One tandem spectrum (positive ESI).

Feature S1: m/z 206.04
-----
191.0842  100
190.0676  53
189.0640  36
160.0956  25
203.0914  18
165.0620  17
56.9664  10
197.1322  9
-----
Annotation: Reads as inorganic or metal-containing ion. A better scan would help confirm this. (p = 0.78). Eluted at 11.4 min.

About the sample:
Species: Mus musculus
Instrument: ABI Sciex 5600 TripleTOF
Preparation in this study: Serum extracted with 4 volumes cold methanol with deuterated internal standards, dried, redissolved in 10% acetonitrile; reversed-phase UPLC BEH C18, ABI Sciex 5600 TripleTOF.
Treatment: none (chow diet)
Material: serum
Genotype: Ahr knockout (Ahr-/-)
Sample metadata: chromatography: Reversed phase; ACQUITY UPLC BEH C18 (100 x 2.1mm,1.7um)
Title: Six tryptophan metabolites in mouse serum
